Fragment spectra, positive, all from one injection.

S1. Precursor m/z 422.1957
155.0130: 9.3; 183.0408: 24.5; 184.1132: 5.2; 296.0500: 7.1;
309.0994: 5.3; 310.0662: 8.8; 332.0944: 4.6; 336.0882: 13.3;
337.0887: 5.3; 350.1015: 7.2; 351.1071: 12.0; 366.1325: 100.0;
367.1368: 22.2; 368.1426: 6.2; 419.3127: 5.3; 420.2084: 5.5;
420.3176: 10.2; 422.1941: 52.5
Likely formula C25H27NO5 ([M+H]+, ion C25H28NO5+). (p = 0.76). Elutes at 8.8 min.
Assigned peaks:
- 336.0882 = C19H14NO5+ (loss of C6H14)
- 350.1015 = C20H16NO5+ (loss of C5H12)
- 366.1325 = C21H20NO5+ (loss of C4H8)
- 422.1941 = C25H28NO5+ (precursor)

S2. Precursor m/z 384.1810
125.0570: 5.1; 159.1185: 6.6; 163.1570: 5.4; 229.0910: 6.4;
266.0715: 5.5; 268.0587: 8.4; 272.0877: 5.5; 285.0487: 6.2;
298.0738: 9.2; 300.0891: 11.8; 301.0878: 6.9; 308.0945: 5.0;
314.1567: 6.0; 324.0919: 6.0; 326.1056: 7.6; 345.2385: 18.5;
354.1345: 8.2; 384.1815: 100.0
Best ion formula, uncertain: C22H26NO5+. Elutes at 8.5 min.

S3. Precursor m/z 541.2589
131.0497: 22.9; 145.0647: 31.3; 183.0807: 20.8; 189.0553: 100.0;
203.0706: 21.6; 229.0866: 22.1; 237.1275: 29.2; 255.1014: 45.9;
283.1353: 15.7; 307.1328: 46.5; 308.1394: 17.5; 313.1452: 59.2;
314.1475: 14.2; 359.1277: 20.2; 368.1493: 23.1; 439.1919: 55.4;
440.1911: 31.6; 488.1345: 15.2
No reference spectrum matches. Tentative formulas, best first: C26H41N2O8S+ (96% of fragment height). Elutes at 7.6 min.

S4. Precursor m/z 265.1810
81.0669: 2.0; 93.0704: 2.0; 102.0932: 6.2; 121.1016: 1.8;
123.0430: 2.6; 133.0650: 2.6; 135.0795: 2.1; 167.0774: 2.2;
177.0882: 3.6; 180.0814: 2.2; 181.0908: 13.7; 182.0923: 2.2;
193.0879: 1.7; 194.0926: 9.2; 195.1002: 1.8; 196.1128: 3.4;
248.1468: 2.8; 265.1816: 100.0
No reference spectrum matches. No confident formula. Fragments with one fitting formula: 121.1016 C9H13+, 93.0704 C7H9+. Elutes at 7.1 min.

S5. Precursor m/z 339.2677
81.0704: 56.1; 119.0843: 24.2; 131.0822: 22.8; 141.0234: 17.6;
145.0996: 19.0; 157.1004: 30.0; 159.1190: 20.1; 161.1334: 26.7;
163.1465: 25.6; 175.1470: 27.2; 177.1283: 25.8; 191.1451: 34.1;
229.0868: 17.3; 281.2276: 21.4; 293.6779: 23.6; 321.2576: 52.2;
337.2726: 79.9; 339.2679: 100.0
Composition C24H35O+; not identified further. A better scan would help confirm this. Much of the strong signal is not assigned to this ion. Elutes at 8.7 min.

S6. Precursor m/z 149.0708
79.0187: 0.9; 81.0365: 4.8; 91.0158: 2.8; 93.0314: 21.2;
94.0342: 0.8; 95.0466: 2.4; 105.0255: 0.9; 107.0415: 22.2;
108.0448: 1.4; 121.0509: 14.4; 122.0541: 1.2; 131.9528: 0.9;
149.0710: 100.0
Likely formula C8H8N2O ([M+H]+, ion C8H9N2O+). Elutes at 6.9 min.

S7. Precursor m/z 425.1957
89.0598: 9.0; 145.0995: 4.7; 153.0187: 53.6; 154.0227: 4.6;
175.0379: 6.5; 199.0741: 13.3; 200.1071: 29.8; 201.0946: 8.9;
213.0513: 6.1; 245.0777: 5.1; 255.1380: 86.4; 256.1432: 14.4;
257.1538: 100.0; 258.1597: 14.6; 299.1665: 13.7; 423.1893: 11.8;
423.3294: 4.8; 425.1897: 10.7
Likely formula C25H28O6 ([M+H]+, ion C25H29O6+). A better scan would help confirm this. (p = 0.90). Elutes at 6.8 min.
Possible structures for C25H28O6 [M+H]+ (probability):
- Sigmoidin A, CC(C)=CCc1cc(C2CC(=O)c3c(O)cc(O)cc3O2)c(CC=C(C)C)c(O)c1O: 0.22
- C=C(C)CCc1cc(C=CC(=O)c2c(O)cc(O)cc2O)c(CCC(=C)C)c(O)c1O: 0.06
- none of these: 0.72
Assigned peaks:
- 153.0187 = C7H5O4+
- 175.0379 = C10H7O3+
- 255.1380 = C17H19O2+ (loss of C8H10O4)
- 257.1538 = C17H21O2+ (loss of C8H8O4)

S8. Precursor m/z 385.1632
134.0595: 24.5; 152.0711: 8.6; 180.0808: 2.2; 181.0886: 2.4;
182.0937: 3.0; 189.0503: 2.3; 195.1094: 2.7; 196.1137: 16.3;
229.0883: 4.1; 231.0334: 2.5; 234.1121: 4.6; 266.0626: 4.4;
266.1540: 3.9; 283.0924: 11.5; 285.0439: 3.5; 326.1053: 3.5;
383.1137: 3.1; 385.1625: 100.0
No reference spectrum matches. No confident formula. Fragments with one fitting formula: 152.0711 C8H10NO2+. Elutes at 6.9 min.

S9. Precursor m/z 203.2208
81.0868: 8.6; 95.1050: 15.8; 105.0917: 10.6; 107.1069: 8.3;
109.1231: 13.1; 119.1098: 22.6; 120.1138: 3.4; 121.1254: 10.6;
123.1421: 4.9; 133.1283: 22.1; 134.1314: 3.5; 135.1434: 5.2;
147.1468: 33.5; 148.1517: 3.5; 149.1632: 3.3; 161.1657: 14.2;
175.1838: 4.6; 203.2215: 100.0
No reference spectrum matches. No confident formula. Elutes at 7.3 min.

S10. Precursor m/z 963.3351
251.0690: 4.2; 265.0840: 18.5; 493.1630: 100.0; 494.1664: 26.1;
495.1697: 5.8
Best ion formula, uncertain: C58H52NaO12+. This ion alone may not settle the call. (p = 0.84). Elutes at 8.0 min.
Assigned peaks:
- 265.0840 = C15H14NaO3+

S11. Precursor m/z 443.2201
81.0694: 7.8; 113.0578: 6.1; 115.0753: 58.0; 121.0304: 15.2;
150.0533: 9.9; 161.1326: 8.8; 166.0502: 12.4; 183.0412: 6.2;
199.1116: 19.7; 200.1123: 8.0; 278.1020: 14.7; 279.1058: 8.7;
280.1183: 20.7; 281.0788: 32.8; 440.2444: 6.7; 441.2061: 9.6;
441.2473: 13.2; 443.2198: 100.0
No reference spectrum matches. No confident formula. Fragments with one fitting formula: 161.1326 C12H17+, 81.0694 C6H9+. Elutes at 7.5 min.

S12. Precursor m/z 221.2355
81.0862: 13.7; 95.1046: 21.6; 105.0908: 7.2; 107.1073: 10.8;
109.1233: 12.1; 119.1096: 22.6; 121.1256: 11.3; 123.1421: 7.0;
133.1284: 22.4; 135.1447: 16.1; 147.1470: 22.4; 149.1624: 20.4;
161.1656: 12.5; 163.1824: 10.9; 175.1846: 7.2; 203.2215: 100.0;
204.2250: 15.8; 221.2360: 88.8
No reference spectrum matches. No confident formula. Fragments with one fitting formula: 161.1656 C8H21N2O+. Elutes at 7.3 min.

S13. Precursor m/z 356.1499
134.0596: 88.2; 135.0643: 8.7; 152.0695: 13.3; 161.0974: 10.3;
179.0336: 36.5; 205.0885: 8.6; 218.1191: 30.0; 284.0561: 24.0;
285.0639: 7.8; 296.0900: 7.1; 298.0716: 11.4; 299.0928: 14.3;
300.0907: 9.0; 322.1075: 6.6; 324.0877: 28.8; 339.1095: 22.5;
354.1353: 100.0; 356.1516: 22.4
Reads as metal adduct ion. (p = 0.51). Elutes at 7.0 min.

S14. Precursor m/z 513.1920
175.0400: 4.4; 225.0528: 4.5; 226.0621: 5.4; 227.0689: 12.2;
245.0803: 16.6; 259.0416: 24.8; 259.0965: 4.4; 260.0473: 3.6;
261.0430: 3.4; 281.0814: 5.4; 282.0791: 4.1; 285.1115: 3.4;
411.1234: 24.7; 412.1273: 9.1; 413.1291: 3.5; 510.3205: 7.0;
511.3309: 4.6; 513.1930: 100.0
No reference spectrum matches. No confident formula. Elutes at 8.9 min.

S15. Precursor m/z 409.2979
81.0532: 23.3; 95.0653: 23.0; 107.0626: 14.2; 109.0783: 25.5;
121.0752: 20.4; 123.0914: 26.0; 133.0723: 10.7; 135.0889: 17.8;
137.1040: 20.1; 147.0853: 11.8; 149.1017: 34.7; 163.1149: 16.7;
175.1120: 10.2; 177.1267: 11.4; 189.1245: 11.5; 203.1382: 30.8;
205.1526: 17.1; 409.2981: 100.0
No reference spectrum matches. No confident formula. Fragments with one fitting formula: 123.0914 C7H11N2+, 121.0752 C7H9N2+. Elutes at 6.8 min.

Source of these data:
Organism or sample type: Citrus sinensis
Instrument: maXis 4G
Preparation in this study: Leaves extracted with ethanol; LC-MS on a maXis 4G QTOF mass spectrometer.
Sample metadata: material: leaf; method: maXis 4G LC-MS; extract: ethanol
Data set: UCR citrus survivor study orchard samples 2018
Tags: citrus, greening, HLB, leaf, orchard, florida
